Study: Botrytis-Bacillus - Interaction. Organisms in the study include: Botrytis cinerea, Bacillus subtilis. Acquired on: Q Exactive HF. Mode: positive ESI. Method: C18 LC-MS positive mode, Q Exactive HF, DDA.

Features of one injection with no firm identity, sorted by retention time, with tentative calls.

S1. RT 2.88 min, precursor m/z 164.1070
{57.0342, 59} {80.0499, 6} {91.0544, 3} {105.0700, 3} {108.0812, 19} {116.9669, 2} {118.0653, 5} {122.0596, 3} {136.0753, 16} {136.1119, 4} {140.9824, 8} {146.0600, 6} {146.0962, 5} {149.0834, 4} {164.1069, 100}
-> C10H14NO+; most likely C10H13NO as [M+H]+. No structure assigned.
Fragment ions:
  57.0342 C3H5O+
  80.0499 C5H6N+ (loss of C5H8O)
  91.0544 C7H7+ (loss of C3H7NO)
  105.0700 C8H9+ (loss of C2H5NO)
  108.0812 C7H10N+ (loss of C3H4O)
  118.0653 C8H8N+ (loss of C2H6O)
  122.0596 C7H8NO+ (loss of C3H6)
  136.0753 C8H10NO+ (loss of C2H4)
  136.1119 C9H14N+ (loss of CO)
  146.0962 C10H12N+ (loss of H2O)
  164.1069 C10H14NO+ precursor
Ranked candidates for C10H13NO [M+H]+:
  5-propionyl-2,3-dihydro-1H-pyrrolizine, CCC(=O)c1ccc2n1CCC2, p=41%
  none of these, p=59%

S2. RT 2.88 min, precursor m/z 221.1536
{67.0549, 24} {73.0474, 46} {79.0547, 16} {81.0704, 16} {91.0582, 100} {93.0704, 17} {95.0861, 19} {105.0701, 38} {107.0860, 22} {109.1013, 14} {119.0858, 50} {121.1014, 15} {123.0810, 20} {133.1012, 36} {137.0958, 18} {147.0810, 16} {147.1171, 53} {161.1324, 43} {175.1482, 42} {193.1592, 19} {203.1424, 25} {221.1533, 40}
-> Composition C14H21O2+; not identified further.
Fragment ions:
  67.0549 C5H7+
  79.0547 C6H7+
  81.0704 C6H9+
  93.0704 C7H9+
  95.0861 C7H11+
  105.0701 C8H9+
  107.0860 C8H11+
  109.1013 C8H13+
  119.0858 C9H11+
  121.1014 C9H13+
  123.0810 C8H11O+ (loss of C6H10O)
  133.1012 C10H13+ (loss of C4H8O2)
  137.0958 C9H13O+ (loss of C5H8O)
  147.0810 C10H11O+ (loss of C4H10O)
  147.1171 C11H15+ (loss of C3H6O2)
  161.1324 C12H17+ (loss of C2H4O2)
  175.1482 C13H19+ (loss of CH2O2)
  193.1592 C13H21O+ (loss of CO)
  221.1533 C14H21O2+ precursor

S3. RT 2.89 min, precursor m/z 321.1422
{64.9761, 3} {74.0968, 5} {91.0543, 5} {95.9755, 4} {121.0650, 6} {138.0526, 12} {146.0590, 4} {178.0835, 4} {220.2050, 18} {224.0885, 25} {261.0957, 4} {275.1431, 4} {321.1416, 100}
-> Tentative composition C14H22N2NaO5+.

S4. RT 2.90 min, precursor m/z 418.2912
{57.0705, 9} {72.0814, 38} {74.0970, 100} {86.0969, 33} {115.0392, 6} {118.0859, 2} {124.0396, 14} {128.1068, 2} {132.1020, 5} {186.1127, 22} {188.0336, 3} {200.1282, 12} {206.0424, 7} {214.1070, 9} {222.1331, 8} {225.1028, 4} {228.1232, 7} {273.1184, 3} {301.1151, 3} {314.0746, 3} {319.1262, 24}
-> C20H40N3O6+; most likely C20H36N2O6 as [M+NH4]+. No structure assigned.
Fragment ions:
  57.0705 C4H9+
  72.0814 C4H10N+
  74.0970 C4H12N+
  86.0969 C5H12N+
  115.0392 C5H7O3+
  124.0396 C6H6NO2+
  132.1020 C6H14NO2+
  186.1127 C9H16NO3+
  200.1282 C10H18NO3+
  214.1070 C10H16NO4+
  222.1331 C9H20NO5+
  228.1232 C11H18NO4+

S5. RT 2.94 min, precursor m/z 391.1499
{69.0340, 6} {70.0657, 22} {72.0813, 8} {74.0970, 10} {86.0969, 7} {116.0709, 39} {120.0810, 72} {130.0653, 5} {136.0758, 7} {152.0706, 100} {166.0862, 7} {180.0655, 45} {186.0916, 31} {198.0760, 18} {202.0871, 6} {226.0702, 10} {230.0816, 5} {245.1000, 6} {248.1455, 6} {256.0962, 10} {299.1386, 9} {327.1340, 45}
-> Tentative composition C19H23N2O7+. This spectrum alone may not be enough to confirm it.
Fragment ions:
  69.0340 C4H5O+
  70.0657 C4H8N+
  72.0813 C4H10N+
  74.0970 C4H12N+
  86.0969 C5H12N+
  116.0709 C5H10NO2+
  120.0810 C8H10N+
  130.0653 C9H8N+
  136.0758 C8H10NO+
  152.0706 C8H10NO2+
  166.0862 C9H12NO2+
  180.0655 C9H10NO3+
  186.0916 C12H12NO+
  198.0760 C9H12NO4+
  202.0871 C12H12NO2+
  230.0816 C13H12NO3+
  299.1386 C17H19N2O3+ (loss of C2H4O4)
  327.1340 C18H19N2O4+ (loss of CH2O2 + H2O)

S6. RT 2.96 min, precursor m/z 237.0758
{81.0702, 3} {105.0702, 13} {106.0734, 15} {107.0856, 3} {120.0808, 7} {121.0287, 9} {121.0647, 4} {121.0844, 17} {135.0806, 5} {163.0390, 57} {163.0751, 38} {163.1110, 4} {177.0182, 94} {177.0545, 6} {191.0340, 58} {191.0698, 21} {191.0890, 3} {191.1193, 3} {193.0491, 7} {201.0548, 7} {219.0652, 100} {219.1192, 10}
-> [M+H]+ of C12H12O5; best candidate, uncertain: Orthosporin, CC(O)Cc1cc2cc(O)cc(O)c2c(=O)o1.
Fragment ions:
  105.0702 C8H9+
  121.0287 C7H5O2+
  135.0806 C9H11O+
  163.0390 C9H7O3+ (loss of C3H6O2)
  163.0751 C10H11O2+ (loss of C2H2O3)
  177.0182 C9H5O4+ (loss of C3H8O)
  177.0545 C10H9O3+ (loss of C2H4O2)
  191.0340 C10H7O4+ (loss of C2H6O)
  191.0698 C11H11O3+ (loss of CH2O2)
  193.0491 C10H9O4+ (loss of C2H4O)
  201.0548 C12H9O3+ (loss of 2 H2O)
  219.0652 C12H11O4+ (loss of H2O)
Ranked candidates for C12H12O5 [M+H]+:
  Orthosporin, CC(O)Cc1cc2cc(O)cc(O)c2c(=O)o1, p=65%
  none of these, p=35%

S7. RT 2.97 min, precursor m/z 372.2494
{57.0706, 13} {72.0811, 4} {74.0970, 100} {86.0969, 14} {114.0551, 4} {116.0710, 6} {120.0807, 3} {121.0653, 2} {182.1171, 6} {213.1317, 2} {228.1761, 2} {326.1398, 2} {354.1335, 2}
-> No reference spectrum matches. Ranked ion formulas (unconfirmed): C18H34N3O5+, score 0.35. Fragments with one fitting formula: 116.0710 C5H10NO2+, 86.0969 C5H12N+, 74.0970 C4H12N+.

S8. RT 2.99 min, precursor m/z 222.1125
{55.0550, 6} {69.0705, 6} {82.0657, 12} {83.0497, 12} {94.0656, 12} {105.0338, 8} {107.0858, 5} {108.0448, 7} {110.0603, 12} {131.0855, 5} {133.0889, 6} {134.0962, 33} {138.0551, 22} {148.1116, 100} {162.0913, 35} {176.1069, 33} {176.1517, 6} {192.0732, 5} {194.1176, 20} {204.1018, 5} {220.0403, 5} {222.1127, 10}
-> C12H16NO3+; most likely C12H15NO3 as [M+H]+. No structure assigned.
Fragment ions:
  55.0550 C4H7+
  69.0705 C5H9+
  82.0657 C5H8N+
  83.0497 C5H7O+
  94.0656 C6H8N+
  105.0338 C7H5O+
  107.0858 C8H11+
  108.0448 C6H6NO+
  110.0603 C6H8NO+
  131.0855 C10H11+ (loss of C2H5NO3)
  134.0962 C9H12N+ (loss of C3H4O3)
  138.0551 C7H8NO2+ (loss of C5H8O)
  148.1116 C10H14N+ (loss of C2H2O3)
  162.0913 C10H12NO+ (loss of C2H4O2)
  176.1069 C11H14NO+ (loss of CH2O2)
  194.1176 C11H16NO2+ (loss of CO)
  204.1018 C12H14NO2+ (loss of H2O)
  222.1127 C12H16NO3+ precursor
Ranked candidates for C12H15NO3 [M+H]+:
  CCC(C)C1C(=O)OCc2ccc(C=O)n21, p=15%
  CC(C)CC1C(=O)OCc2ccc(C=O)n21, p=12%
  Cc1ccc(C=O)n1C1C(=O)OC(C)C1C (in silico), p=3%
  none of these, p=70%
